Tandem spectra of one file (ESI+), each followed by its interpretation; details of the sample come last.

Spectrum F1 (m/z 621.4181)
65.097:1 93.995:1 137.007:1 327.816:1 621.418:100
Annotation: Ion formula C30H62NaO11+; adduct and structure open. This ion alone may not settle the call. RT = 11.7 min

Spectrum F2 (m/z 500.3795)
57.034:10[C3H5O+] 59.050:100[C3H7O+] 75.956:2 115.076:2 117.091:33[C6H13O2+] 175.133:4[C9H19O3+] 232.172:2 263.196:2 274.954:3 276.950:8 294.206:2 338.801:4 400.423:2
Annotation: Likely PPG (8), CC(O)COC(C)COC(C)COC(C)COC(C)COC(C)COC(C)COC(C)CO (C24H50O9, [M+NH4]+). Class: Organooxygen compounds. Confidence 0.71. RT = 11.6 min.
Chance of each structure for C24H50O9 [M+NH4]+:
PPG (8), CC(O)COC(C)COC(C)COC(C)COC(C)COC(C)COC(C)COC(C)CO: 0.71
CC(O)COC(C)COC(C)COC(C)COCC(C)OCC(C)OCC(C)OCC(C)O: 0.06
none of these: 0.23

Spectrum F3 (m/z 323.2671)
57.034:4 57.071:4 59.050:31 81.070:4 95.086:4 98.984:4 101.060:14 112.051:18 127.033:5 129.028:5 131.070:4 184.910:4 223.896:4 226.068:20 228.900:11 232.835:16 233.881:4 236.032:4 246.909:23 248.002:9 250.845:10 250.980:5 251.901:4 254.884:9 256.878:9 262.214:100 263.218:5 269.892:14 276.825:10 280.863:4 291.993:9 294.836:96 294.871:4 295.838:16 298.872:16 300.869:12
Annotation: Tentative composition C17H36N2NaO2+. Some main peaks are unassigned, so the spectrum may be mixed. RT = 11.5 min

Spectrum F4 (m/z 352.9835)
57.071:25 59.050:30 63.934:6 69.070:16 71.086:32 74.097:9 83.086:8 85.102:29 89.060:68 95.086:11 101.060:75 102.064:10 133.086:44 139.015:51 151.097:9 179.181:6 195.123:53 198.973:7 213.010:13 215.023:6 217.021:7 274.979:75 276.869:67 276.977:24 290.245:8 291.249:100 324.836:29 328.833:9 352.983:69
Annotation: Small ions: 151.097 C6H15O4+, 133.086 C6H13O3+, 101.060 C5H9O2+, 95.086 C7H11+, 89.060 C4H9O2+, 85.102 C6H13+, 83.086 C6H11+, 71.086 C5H11+, 69.070 C5H9+, 59.050 C3H7O+, 57.071 C4H9+. Often a marker: 133.086 (polyethylene glycol unit), 89.060 (polyethylene glycol unit); isomers are possible. No formula scored well. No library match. RT = 11.6 min

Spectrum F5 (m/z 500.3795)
57.034:8[C3H5O+] 59.050:100[C3H7O+] 60.053:2 101.060:3 115.076:3 117.091:38[C6H13O2+] 142.958:2 166.158:2 175.133:4 275.957:3 276.950:13 291.279:2 336.802:3 338.800:3 351.289:2 351.334:2 397.384:2 412.784:2 425.855:2
Annotation: Likely PPG (8), CC(O)COC(C)COC(C)COC(C)COC(C)COC(C)COC(C)COC(C)CO (C24H50O9, [M+NH4]+). Class: Organooxygen compounds. Confidence 0.70. RT = 11.5 min.
Chance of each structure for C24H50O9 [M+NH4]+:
PPG (8), CC(O)COC(C)COC(C)COC(C)COC(C)COC(C)COC(C)COC(C)CO: 0.70
CC(O)COC(C)COC(C)COC(C)COCC(C)OCC(C)OCC(C)OCC(C)O: 0.06
none of these: 0.24

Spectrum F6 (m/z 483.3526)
57.034:8[C3H5O+] 57.071:1 59.050:100[C3H7O+] 60.053:1 66.921:10 71.086:1 85.102:1 89.060:8[C4H9O2+] 99.081:2 101.060:22[C5H9O2+] 101.097:1 106.021:1 115.075:3 117.091:24[C6H13O2+] 133.086:5[C6H13O3+] 175.133:2 223.131:1 311.260:8 374.761:1 393.092:1
Annotation: [M+H]+ of C24H50O9; best candidate, uncertain: PPG (8), CC(O)COC(C)COC(C)COC(C)COC(C)COC(C)COC(C)COC(C)CO. Class: Organooxygen compounds. Confidence 0.57. RT = 11.6 min.
Chance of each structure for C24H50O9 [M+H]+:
PPG (8), CC(O)COC(C)COC(C)COC(C)COC(C)COC(C)COC(C)COC(C)CO: 0.57
none of these: 0.43

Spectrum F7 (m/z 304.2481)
55.055:1 69.071:27[C5H9+] 71.050:2 91.055:1 111.117:100[C8H15+] 112.120:5 184.073:1 199.169:6[C12H23O2+] 227.869:3 228.840:2 233.880:4 240.232:3 241.236:7 242.239:23 243.242:3 244.997:2 246.888:2 254.882:3 259.859:17 259.895:2 260.878:2 261.876:2 262.878:1 264.874:2 272.868:2 275.891:1 276.870:1 277.869:3 290.841:11 290.878:3
Annotation: [M+NH4]+ of C16H30O4; best candidate, uncertain: 2,2,4-Trimethyl-1,3-pentadienol diisobutyrate, CC(C)C(=O)OCC(C)(C)C(OC(=O)C(C)C)C(C)C. Confidence 0.69. RT = 11.5 min.
Chance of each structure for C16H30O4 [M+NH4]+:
2,2,4-Trimethyl-1,3-pentadienol diisobutyrate, CC(C)C(=O)OCC(C)(C)C(OC(=O)C(C)C)C(C)C: 0.69
(3-butanoyloxy-2,2,4-trimethylpentyl) butanoate, CCCC(=O)OCC(C)(C)C(OC(=O)CCC)C(C)C: 0.05
none of these: 0.26

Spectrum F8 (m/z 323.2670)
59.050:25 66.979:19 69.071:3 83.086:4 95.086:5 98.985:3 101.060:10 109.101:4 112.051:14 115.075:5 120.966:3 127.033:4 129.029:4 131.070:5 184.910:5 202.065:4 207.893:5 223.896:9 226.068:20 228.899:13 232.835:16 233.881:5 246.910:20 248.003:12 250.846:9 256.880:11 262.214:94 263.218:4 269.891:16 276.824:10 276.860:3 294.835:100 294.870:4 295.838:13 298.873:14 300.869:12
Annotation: Tentative composition C17H36N2NaO2+. Some main peaks are unassigned, so the spectrum may be mixed. RT = 11.6 min

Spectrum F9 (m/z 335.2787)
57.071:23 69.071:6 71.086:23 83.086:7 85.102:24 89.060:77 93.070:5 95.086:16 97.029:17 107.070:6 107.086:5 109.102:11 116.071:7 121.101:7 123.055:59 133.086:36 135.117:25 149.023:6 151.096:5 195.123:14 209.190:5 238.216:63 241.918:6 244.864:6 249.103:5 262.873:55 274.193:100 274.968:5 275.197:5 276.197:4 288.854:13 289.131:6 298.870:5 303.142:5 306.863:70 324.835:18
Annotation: Tentative composition C18H39O5+. Some main peaks are unassigned, so the spectrum may be mixed. RT = 11.5 min

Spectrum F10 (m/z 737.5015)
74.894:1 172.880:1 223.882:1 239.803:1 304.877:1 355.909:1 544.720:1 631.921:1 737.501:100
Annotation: Ion formula C36H74NaO13+; adduct and structure open. This ion alone may not settle the call. RT = 11.5 min

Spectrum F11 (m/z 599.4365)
57.034:8[C3H5O+] 59.050:100[C3H7O+] 101.060:24[C5H9O2+] 115.075:2 117.091:19[C6H13O2+] 128.967:2 174.067:2 223.855:2 235.830:2 460.958:2
Annotation: [M+H]+ of C30H62O11; a weak lead is CC(O)COC(C)COC(C)COC(C)COC(C)COCC(C)OCC(C)OCC(C)OCC(C)OCC(C)O or something close to it. Class: Organooxygen compounds. Confidence 0.52. RT = 11.6 min.
Chance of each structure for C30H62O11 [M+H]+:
PPG (10), CC(O)COC(C)COC(C)COC(C)COC(C)COC(C)COC(C)COC(C)COC(C)COC(C)CO: 0.30
CC(O)COC(C)COC(C)COC(C)COC(C)COCC(C)OCC(C)OCC(C)OCC(C)OCC(C)O: 0.13
none of these: 0.57

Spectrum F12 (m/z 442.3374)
52.996:1 57.034:8[C3H5O+] 57.045:1 59.050:100[C3H7O+] 62.969:1 81.070:3 89.060:3 98.984:3 99.081:2 101.096:2 115.076:2 117.091:34[C6H13O2+] 133.086:3 139.015:3 175.133:7[C9H19O3+] 258.912:3 260.910:2 266.940:1 336.811:1 343.168:1
Annotation: Likely PPG (7), CC(O)COC(C)COC(C)COC(C)COC(C)COC(C)COC(C)CO (C21H44O8, [M+NH4]+). Confidence 0.84. RT = 11.7 min.
Chance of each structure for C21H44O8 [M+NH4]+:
PPG (7), CC(O)COC(C)COC(C)COC(C)COC(C)COC(C)COC(C)CO: 0.84
CC(O)COCC(C)OCC(C)OCC(C)OCC(C)OCC(C)OCC(C)O: 0.03
none of these: 0.13

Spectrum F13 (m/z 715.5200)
57.034:6[C3H5O+] 59.050:100[C3H7O+] 81.956:2 88.983:2 101.060:5[C5H9O2+] 115.076:6[C6H11O2+] 117.091:26[C6H13O2+] 168.130:2 306.936:2 546.735:3 707.616:3
Annotation: Likely PPG (12), CC(O)COC(C)COC(C)COC(C)COC(C)COC(C)COC(C)COC(C)COC(C)COC(C)COC(C)COC(C)CO (C36H74O13, [M+H]+). Class: Organooxygen compounds. Confidence 0.89. RT = 11.6 min.
Chance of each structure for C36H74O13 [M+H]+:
PPG (12), CC(O)COC(C)COC(C)COC(C)COC(C)COC(C)COC(C)COC(C)COC(C)COC(C)COC(C)COC(C)CO: 0.89
none of these: 0.11

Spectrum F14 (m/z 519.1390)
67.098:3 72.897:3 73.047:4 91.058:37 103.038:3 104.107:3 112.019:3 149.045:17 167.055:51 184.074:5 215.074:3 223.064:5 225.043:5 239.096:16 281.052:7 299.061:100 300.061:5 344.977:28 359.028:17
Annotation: Likely siloxane background ion. Confidence 0.95. RT = 11.5 min

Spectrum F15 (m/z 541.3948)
57.034:6[C3H5O+] 59.050:100[C3H7O+] 66.919:13 89.060:2 99.044:2 101.060:19[C5H9O2+] 115.075:2 117.091:22[C6H13O2+] 141.134:1 214.134:2 260.199:2 274.953:3
Annotation: Likely PPG (9), CC(O)COC(C)COC(C)COC(C)COC(C)COC(C)COC(C)COC(C)COC(C)CO (C27H56O10, [M+H]+). Class: Organooxygen compounds. Confidence 0.71. RT = 11.5 min.
Chance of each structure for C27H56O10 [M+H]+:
PPG (9), CC(O)COC(C)COC(C)COC(C)COC(C)COC(C)COC(C)COC(C)COC(C)CO: 0.71
none of these: 0.29

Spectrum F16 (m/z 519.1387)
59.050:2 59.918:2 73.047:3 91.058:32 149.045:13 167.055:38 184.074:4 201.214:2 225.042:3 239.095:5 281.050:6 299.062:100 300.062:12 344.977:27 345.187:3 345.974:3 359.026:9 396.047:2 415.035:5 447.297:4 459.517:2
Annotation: Likely siloxane background ion. Confidence 0.95. RT = 11.6 min

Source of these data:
Organism or sample type: Bathymodiolus childressi
Mass spectrometer: Q Exactive
Preparation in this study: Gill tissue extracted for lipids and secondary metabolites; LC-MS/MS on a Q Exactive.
Material: gill tissue
Title: Bathymodiolus comp
